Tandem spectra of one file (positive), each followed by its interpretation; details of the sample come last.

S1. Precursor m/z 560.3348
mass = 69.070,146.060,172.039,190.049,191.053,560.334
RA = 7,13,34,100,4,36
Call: Low-mass fragments fit 69.070 C5H9+. Ranked ion formulas (unconfirmed): C35H46NO5+, score 0.22; C28H51NO8P+, score 0.08. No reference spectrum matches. RT 509 s.

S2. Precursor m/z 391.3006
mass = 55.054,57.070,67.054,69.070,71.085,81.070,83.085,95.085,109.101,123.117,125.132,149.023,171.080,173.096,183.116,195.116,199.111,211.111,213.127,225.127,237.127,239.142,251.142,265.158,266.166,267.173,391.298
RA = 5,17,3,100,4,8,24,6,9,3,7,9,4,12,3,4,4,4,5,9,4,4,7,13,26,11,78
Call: Low-mass fragments fit 83.085 C6H11+, 69.070 C5H9+, 57.070 C4H9+. No formula scored well. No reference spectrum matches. RT 511 s.

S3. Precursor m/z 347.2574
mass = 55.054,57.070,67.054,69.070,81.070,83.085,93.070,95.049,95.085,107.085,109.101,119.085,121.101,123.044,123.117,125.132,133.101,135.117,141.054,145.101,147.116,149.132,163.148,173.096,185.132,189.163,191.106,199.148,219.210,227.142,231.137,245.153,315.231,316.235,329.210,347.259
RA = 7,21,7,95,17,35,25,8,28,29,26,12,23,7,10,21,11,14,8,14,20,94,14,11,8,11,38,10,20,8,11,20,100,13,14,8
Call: Losses from the precursor: CH4O to 315.231. Ion C22H35O3+, likely [M+H]+ of C22H34O3; structure open. Confidence 0.82. RT 511 s.
Ranked candidates for C22H34O3 [M+H]+: Volemolide, COC12CCC3(C)C(CCC3C(C)C=CC(C)C(C)C)C1=CC(=O)O2: 0.43; COC(=O)C1=CC(=O)CCC2(C)C1CCC2C(C)C=CC(C)C(C)C: 0.06; Demethylincisterol A5, CC(=CC(C)C1CCC2C3=CC(=O)OC3(O)CCC21C)C(C)C(C)C: 0.04; not listed: 0.47

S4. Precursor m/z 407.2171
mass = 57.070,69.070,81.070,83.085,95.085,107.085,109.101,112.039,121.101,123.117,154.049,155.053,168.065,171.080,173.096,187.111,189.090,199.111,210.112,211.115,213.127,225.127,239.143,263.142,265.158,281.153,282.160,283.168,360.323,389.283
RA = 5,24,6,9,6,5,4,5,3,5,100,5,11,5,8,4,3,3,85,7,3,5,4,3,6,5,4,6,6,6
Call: Low-mass fragments fit 168.065 C8H10NO3+, 154.049 C7H8NO3+, 69.070 C5H9+. Ranked ion formulas (unconfirmed): C21H31N2O6+, score 0.41. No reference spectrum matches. RT 512 s.

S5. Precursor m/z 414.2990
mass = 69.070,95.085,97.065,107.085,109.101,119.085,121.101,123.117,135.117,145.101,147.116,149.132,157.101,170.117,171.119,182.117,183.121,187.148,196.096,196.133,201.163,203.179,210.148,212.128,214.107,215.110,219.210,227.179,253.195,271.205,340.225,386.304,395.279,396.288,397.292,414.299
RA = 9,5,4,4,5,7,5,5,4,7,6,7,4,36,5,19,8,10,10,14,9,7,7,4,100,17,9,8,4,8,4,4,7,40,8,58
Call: Losses from the precursor: H2O to 396.288. Fragment formulas: 396.288 C26H38NO2+, 196.133 C11H18NO2+, 196.096 C10H14NO3+, 187.148 C14H19+, 182.117 C10H16NO2+, 170.117 C9H16NO2+. Ion C26H40NO3+, likely [M+H]+ of C26H39NO3; structure open. Confidence 0.99. RT 512 s.
Ranked candidates for C26H39NO3 [M+H]+: CC=C(C)C1C=CC2CC(C)CC(C)C2C1C(O)=C1C(=O)C(C(C)CC)N(C)C1=O: 0.28; Trichobotrysin E, CC=C(C)C1C(C)=CC2CCCC(C)C2C1C(O)=C1C(=O)C(C(C)CC)N(C)C1=O: 0.17; not listed: 0.55

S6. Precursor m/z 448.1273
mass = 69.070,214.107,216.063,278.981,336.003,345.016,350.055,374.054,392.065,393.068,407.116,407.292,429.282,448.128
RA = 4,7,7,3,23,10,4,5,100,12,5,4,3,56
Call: Likely metal adduct ion. Confidence 0.50. RT 513 s.

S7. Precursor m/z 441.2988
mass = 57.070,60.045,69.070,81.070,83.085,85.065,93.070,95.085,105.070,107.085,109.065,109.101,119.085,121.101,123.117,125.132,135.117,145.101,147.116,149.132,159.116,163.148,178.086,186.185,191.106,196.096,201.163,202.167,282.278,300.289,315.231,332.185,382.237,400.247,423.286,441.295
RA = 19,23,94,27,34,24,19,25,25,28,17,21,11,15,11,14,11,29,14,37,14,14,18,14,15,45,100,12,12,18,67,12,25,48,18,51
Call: Low-mass fragments fit 149.132 C11H17+, 83.085 C6H11+, 69.070 C5H9+. No formula scored well. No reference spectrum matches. RT 514 s.

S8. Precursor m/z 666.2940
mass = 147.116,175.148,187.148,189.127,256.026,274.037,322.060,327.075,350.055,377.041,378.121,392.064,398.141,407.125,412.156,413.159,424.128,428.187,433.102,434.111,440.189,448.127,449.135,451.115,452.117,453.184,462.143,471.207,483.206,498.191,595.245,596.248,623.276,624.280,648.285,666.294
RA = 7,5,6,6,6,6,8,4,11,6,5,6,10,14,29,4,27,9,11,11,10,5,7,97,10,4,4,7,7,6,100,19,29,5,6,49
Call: Low-mass fragments fit 147.116 C11H15+. No formula scored well. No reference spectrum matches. RT 515 s.

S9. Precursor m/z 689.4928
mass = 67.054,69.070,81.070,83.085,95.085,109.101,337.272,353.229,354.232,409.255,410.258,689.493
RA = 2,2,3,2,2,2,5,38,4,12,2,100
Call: Best ion formula, uncertain: C39H70NaO8+. Another ion of the same compound would help confirm this. Confidence 0.55. RT 515 s.

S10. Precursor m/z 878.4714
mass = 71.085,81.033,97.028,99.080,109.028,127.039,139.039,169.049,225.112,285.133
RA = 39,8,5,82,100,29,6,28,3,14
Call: Ion C42H72NO18+, likely [M+NH4]+ of C42H68O18; structure open. Confidence 0.83. RT 516 s.

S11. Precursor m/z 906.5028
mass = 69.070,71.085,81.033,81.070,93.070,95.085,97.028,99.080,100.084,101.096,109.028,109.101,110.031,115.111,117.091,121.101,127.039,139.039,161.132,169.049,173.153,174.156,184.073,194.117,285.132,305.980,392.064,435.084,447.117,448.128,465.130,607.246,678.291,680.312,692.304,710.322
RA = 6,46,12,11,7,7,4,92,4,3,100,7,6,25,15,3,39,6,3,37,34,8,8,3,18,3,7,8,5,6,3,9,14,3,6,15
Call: Best ion formula, uncertain: C44H76NO18+. Confidence 0.69. RT 516 s.

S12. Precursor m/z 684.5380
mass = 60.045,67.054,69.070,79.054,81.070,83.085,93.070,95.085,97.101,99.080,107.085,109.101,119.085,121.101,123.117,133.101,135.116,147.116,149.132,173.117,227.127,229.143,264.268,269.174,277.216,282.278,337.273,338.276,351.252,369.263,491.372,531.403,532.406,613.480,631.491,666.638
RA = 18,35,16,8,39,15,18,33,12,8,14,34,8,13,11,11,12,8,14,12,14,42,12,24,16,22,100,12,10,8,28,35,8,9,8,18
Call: Best ion formula, uncertain: C39H74NO8+. A better scan would help confirm this. Confidence 0.76. RT 516 s.

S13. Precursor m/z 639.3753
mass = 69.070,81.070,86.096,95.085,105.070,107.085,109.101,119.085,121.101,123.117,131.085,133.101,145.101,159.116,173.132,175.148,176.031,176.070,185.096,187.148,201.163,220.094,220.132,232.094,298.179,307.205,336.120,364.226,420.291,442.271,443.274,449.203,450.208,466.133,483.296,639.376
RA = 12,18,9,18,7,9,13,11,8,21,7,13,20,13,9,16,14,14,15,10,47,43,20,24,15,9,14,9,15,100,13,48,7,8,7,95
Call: Low-mass fragments fit 145.101 C11H13+, 123.117 C9H15+, 81.070 C6H9+. No formula scored well. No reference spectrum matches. RT 517 s.

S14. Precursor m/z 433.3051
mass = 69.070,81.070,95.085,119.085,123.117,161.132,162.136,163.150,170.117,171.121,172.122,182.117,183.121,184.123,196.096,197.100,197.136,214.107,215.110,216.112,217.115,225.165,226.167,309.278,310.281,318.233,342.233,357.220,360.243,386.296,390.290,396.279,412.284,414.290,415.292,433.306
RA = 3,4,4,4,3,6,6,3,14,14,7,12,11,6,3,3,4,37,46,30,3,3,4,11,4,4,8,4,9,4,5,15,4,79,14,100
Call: Best ion formula, uncertain: C25H41N2O4+. Another ion of the same compound would help confirm this. RT 518 s.

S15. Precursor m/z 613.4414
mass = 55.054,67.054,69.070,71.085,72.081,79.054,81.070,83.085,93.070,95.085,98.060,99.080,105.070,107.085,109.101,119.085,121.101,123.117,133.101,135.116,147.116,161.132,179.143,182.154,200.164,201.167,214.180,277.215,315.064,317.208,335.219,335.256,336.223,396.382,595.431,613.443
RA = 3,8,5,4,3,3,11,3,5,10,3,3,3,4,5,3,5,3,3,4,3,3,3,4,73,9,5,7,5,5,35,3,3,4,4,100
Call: Best ion formula, uncertain: C33H61N2O8+. A better scan would help confirm this. Confidence 0.66. RT 518 s.

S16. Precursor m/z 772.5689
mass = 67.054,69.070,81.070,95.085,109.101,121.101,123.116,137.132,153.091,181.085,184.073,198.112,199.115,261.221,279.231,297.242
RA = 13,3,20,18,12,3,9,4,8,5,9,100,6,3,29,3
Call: Low-mass fragments fit 95.085 C7H11+, 81.070 C6H9+, 67.054 C5H7+. No formula scored well. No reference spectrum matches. RT 519 s.

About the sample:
Organism: Alternaria
Mass spectrometer: Q Exactive
Material: fungal culture extract
Extract: ethyl acetate
Method: C18 reverse phase, positive ESI, Q Exactive
Time: 3 weeks
Study: Chemical and Genetic Fungal Diversity
MassIVE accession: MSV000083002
